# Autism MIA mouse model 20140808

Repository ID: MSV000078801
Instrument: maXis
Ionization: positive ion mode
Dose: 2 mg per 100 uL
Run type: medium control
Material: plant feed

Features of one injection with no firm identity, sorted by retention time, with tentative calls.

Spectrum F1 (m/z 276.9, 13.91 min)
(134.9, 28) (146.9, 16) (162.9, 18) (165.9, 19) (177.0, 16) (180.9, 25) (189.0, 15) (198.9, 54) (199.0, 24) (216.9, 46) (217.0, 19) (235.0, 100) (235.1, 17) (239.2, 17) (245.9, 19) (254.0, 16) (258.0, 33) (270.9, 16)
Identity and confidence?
Reads as inorganic or metal-containing ion. (p = 0.65)

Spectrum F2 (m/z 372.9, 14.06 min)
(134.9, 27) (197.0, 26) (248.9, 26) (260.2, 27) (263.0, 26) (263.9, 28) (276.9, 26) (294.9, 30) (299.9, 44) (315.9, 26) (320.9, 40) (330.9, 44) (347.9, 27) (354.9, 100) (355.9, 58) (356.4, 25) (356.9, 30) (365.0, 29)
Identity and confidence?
Reads as inorganic or metal-containing ion. (p = 0.65)

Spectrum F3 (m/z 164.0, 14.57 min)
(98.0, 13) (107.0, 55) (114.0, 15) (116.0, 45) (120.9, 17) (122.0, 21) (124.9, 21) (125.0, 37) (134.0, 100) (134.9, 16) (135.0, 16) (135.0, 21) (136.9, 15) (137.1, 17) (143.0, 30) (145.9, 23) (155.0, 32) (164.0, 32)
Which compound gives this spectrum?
Reads as inorganic or metal-containing ion. (p = 0.80)

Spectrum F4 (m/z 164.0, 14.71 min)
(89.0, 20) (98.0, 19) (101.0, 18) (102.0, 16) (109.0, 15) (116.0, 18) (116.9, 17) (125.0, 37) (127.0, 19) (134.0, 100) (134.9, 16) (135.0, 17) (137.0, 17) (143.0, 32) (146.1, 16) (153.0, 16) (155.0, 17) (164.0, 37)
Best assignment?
Reads as inorganic or metal-containing ion. (p = 0.65)

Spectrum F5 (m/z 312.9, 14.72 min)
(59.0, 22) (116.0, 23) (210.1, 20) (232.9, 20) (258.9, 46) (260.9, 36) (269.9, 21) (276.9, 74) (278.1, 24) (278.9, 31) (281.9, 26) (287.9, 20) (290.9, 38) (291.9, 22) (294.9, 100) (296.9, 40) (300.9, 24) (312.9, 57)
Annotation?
Reads as inorganic or metal-containing ion. (p = 0.65)

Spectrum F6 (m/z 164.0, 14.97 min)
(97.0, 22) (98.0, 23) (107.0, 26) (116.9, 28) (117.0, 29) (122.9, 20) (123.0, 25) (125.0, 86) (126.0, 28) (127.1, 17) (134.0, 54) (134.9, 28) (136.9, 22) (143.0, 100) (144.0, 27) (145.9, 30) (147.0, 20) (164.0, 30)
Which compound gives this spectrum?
Reads as inorganic or metal-containing ion. (p = 0.65)

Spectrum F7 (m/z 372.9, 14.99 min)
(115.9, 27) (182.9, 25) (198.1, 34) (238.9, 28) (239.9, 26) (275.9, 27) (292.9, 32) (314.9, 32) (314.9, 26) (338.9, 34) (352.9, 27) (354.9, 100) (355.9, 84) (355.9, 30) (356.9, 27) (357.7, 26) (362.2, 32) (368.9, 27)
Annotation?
Reads as inorganic or metal-containing ion. (p = 0.65)

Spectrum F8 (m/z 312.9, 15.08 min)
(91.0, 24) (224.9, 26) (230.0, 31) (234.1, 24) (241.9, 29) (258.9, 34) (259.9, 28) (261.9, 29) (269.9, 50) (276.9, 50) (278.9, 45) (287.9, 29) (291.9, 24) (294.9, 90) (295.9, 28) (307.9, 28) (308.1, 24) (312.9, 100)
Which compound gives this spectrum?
Reads as inorganic or metal-containing ion. (p = 0.65)

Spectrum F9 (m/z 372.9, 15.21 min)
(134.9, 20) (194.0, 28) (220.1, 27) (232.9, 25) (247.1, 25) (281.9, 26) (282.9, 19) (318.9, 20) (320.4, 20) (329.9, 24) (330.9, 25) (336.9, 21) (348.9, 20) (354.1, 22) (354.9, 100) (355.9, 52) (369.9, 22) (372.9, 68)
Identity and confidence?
Reads as inorganic or metal-containing ion. (p = 0.65)

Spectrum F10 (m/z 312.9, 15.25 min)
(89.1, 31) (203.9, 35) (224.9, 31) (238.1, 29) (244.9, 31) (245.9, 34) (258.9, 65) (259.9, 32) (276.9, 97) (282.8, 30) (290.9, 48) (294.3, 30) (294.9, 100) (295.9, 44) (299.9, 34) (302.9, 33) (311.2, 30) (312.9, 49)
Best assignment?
Reads as inorganic or metal-containing ion. (p = 0.65)

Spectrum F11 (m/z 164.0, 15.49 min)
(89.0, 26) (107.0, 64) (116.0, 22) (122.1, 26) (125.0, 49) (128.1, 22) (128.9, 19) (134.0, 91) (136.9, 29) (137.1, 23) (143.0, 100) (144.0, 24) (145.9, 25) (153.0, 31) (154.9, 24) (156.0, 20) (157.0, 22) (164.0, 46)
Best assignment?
Reads as inorganic or metal-containing ion. (p = 0.65)

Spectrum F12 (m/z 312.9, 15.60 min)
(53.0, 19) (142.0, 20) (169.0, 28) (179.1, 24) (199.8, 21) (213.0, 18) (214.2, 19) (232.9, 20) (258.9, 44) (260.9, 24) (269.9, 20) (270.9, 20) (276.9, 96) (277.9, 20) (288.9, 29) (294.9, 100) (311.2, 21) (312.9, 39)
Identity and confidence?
Reads as inorganic or metal-containing ion. (p = 0.65)

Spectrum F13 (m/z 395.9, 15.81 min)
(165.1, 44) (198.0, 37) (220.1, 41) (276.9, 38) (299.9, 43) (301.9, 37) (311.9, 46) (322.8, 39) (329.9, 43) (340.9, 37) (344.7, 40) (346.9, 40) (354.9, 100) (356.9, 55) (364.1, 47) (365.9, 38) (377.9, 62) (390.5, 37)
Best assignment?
Reads as inorganic or metal-containing ion. (p = 0.65)

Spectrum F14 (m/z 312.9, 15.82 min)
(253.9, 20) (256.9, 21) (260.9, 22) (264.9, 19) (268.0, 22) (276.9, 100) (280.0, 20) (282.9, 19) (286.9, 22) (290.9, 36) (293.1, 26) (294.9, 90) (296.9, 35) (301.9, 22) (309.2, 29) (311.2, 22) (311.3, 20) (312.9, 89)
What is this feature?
Reads as inorganic or metal-containing ion. (p = 0.65)

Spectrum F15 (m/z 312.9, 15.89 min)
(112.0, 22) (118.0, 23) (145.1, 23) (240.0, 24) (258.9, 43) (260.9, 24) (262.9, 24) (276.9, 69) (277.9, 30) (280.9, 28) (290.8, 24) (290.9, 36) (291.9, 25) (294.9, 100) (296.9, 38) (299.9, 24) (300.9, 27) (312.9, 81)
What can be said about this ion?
Reads as inorganic or metal-containing ion. (p = 0.65)

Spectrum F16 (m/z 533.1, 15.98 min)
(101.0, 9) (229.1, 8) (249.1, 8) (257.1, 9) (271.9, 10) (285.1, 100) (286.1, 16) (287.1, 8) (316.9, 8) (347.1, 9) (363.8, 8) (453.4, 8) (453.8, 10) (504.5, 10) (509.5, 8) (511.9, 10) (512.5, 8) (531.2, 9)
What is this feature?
Ion formula probably C25H25O13+. (p = 0.59)

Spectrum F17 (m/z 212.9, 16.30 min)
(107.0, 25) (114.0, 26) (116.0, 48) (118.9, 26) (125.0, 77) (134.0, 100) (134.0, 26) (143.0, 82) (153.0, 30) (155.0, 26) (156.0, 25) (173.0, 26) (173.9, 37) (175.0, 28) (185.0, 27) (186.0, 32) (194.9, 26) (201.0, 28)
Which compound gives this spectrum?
Reads as inorganic or metal-containing ion. (p = 0.65)

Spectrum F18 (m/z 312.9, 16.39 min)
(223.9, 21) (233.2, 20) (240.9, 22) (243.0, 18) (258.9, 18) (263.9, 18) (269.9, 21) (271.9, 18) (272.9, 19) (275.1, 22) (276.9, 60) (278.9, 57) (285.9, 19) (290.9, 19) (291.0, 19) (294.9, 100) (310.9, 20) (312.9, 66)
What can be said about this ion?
Reads as inorganic or metal-containing ion. (p = 0.65)

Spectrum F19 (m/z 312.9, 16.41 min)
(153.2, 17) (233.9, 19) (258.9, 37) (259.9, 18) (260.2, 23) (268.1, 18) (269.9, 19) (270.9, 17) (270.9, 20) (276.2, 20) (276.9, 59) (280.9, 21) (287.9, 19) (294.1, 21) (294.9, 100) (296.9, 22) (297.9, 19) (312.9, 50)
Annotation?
Reads as inorganic or metal-containing ion. (p = 0.65)

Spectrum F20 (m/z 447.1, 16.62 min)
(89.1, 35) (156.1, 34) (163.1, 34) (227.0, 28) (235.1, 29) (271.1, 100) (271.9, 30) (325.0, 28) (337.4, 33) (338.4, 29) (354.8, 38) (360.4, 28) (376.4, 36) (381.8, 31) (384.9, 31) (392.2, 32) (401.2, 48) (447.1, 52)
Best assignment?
Ion formula probably C21H19O11+. This scan alone may not settle the call.

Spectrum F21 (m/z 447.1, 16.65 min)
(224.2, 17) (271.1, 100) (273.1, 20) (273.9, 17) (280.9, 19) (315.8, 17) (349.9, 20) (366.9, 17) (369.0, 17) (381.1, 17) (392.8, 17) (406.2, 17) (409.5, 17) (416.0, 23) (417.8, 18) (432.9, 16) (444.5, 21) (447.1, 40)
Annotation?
Ion formula probably C21H19O11+. This scan alone may not settle the call.

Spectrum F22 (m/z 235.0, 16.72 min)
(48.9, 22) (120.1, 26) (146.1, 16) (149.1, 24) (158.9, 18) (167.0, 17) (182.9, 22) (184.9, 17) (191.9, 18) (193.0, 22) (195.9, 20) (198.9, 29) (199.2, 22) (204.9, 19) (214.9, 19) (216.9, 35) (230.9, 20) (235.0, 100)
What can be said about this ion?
Reads as inorganic or metal-containing ion. (p = 0.65)

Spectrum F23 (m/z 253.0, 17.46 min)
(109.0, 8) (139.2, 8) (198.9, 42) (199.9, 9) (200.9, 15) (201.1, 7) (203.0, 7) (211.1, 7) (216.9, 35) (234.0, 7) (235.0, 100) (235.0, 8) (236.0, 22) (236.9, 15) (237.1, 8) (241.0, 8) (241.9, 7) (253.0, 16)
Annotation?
Reads as inorganic or metal-containing ion. (p = 0.65)

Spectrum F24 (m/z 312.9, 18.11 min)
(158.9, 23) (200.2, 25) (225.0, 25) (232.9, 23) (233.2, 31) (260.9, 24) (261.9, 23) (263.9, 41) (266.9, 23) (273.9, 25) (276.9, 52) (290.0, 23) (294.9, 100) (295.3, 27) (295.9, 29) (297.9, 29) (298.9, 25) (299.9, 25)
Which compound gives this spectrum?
Reads as inorganic or metal-containing ion. (p = 0.65)

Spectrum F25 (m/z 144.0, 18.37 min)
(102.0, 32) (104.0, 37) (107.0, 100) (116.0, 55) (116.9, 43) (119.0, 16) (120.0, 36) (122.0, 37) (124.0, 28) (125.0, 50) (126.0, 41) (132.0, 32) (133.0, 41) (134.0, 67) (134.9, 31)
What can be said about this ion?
Reads as inorganic or metal-containing ion. (p = 0.65)
